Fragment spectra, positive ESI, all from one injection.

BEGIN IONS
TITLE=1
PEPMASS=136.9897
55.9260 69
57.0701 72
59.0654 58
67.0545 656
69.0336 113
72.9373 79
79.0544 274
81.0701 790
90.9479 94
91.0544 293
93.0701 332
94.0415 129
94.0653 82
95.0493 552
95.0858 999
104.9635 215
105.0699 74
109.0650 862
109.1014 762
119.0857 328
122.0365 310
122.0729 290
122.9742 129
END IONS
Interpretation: Likely iron adduct ion: FeC2H9O3+. A better scan would help confirm this. It comes off at 788 s.

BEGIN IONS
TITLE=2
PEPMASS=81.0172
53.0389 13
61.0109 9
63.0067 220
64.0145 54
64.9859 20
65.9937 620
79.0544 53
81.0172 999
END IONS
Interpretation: Precursor loses H2O to 63.0067. No confident formula. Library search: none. It comes off at 784 s.

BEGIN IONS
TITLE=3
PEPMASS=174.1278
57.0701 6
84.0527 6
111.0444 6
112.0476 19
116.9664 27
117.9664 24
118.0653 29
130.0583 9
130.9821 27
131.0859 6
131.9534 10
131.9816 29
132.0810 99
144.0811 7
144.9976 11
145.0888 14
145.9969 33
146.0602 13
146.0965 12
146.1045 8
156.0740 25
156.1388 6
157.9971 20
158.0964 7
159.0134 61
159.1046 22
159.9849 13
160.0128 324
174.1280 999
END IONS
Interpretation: Ion formula C12H16N+; adduct and structure open. A better scan would help confirm this. It comes off at 784 s.

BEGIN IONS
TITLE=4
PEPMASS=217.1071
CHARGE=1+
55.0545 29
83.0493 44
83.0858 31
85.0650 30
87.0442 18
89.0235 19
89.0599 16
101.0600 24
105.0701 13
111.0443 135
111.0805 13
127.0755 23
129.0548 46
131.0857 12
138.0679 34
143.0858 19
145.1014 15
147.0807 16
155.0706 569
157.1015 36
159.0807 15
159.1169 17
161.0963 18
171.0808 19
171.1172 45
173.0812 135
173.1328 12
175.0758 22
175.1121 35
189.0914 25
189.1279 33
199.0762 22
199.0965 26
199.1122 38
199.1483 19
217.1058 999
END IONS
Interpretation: Candidate ion formulas, none certain: C10H17O5+ (score 0.89, explains 68%). Top candidate: [M+H]+ of C10H16O5. Under C10H17O5+: peaks explained: 199.0965 C10H15O4+, 173.0812 C8H13O4+, 155.0706 C8H11O3+, 129.0548 C6H9O3+, 111.0443 C6H7O2+, 101.0600 C5H9O2+, 85.0650 C5H9O+, 83.0858 C6H11+, 83.0493 C5H7O+, 55.0545 C4H7+. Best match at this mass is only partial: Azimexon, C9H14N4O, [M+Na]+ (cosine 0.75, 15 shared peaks). It comes off at 787 s.

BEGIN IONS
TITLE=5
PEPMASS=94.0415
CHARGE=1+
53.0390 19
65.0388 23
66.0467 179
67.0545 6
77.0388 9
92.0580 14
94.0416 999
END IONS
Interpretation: Precursor loses CO to 66.0467. Low-mass fragments fit 65.0388 C5H5+, 53.0390 C4H5+. No confident formula. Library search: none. It comes off at 777 s.

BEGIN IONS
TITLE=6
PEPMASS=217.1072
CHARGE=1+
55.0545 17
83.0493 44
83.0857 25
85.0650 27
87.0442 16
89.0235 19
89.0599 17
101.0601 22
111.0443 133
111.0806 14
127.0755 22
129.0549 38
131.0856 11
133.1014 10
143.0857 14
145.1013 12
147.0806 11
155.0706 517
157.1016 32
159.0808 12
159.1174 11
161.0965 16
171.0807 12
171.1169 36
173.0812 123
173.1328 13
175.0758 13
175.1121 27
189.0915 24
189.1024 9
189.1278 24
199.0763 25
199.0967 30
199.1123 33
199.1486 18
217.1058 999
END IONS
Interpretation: Candidate ion formulas, none certain: C10H17O5+ (score 0.87, explains 69%). Under C10H17O5+: assigned ions: 199.0967 C10H15O4+, 173.0812 C8H13O4+, 155.0706 C8H11O3+, 129.0549 C6H9O3+, 127.0755 C7H11O2+, 111.0443 C6H7O2+, 101.0601 C5H9O2+, 85.0650 C5H9O+, 83.0857 C6H11+, 83.0493 C5H7O+. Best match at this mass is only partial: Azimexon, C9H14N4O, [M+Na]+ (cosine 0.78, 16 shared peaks). It comes off at 777 s.

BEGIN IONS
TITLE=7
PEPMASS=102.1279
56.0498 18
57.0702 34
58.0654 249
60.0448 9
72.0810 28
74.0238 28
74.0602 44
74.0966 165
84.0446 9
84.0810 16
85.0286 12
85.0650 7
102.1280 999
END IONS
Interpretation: Tentatively Triethylamine, CCN(CC)CC (C6H15N, [M+H]+). It comes off at 779 s.
Structure candidates for C6H15N [M+H]+, most likely first: Triethylamine, CCN(CC)CC, p=55% | something else, p=45%
Peak assignments: 102.1280 C6H16N+ precursor | 74.0966 C4H12N+ | 72.0810 C4H10N+ | 58.0654 C3H8N+ | 57.0702 C4H9+

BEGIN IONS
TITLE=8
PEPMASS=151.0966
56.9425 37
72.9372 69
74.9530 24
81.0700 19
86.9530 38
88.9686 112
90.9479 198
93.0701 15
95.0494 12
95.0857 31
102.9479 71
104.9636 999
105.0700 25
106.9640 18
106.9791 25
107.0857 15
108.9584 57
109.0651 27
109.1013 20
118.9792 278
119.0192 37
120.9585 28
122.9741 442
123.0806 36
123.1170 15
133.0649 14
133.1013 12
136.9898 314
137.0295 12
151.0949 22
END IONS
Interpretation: Ion C6H15O4+, likely [M+H]+ of C6H14O4; structure open. Some main peaks are unassigned, so the spectrum may be mixed. It comes off at 777 s.

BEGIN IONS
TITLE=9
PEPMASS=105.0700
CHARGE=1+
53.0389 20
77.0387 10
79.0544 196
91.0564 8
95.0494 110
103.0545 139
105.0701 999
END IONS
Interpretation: Ion formula C8H9+; adduct and structure open. It comes off at 783 s.

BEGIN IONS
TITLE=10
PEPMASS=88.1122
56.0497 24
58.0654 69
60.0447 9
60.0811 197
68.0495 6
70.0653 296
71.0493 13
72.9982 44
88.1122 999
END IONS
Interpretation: Ion C5H14N+, likely [M+H]+ of C5H13N; structure open. It comes off at 783 s.

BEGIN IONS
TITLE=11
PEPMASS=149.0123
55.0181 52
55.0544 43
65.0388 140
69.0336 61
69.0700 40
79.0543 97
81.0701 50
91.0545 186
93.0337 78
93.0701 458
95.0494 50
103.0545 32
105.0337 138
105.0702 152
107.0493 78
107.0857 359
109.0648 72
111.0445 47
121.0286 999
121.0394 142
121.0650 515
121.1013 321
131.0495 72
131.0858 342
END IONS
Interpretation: Low-mass fragments fit 69.0336 C4H5O+, 55.0181 C3H3O+. No confident formula. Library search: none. It comes off at 785 s.

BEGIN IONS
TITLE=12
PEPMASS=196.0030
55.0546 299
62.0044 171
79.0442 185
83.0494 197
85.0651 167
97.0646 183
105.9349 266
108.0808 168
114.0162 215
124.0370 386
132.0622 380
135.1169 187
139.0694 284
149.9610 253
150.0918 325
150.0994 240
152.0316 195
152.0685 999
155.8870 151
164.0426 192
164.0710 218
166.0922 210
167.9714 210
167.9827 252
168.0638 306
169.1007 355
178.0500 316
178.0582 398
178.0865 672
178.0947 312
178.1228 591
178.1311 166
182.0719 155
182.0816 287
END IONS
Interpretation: Likely iron adduct ion: FeC4H12O5+. A better scan would help confirm this. It comes off at 780 s.

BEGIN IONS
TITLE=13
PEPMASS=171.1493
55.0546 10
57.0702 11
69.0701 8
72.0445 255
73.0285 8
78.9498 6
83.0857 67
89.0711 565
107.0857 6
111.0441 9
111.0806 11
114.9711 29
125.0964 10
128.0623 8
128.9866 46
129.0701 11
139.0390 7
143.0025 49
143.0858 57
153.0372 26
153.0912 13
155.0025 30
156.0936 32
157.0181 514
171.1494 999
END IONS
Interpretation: Tentatively 3-Cyclohexyl-1,1-dimethylurea, CN(C)C(=O)NC1CCCCC1 (C9H18N2O, [M+H]+). It comes off at 784 s.
Structure candidates for C9H18N2O [M+H]+, most likely first: 3-Cyclohexyl-1,1-dimethylurea, CN(C)C(=O)NC1CCCCC1, p=52% | something else, p=48%
Peak assignments: 171.1494 C9H19N2O+ precursor | 89.0711 C3H9N2O+ | 83.0857 C6H11+ | 72.0445 C3H6NO+

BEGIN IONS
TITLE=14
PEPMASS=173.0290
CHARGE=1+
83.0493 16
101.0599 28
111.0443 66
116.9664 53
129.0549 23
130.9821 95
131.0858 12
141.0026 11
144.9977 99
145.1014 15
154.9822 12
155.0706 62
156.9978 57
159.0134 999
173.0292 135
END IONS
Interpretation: No confident formula. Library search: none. It comes off at 786 s.

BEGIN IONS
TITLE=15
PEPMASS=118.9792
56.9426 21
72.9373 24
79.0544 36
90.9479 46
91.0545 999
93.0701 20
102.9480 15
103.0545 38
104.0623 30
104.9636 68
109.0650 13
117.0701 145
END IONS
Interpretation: No confident formula. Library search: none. It comes off at 778 s.

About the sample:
Instrument: Q Exactive HF
Study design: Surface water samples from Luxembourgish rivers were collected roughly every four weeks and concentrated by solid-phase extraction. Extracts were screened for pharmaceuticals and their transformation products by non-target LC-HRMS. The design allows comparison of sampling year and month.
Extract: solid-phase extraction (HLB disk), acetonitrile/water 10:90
Material: river surface water
Method: LC-HRMS Q Exactive HF, positive mode
Setting: river, Luxembourg monitoring
Study: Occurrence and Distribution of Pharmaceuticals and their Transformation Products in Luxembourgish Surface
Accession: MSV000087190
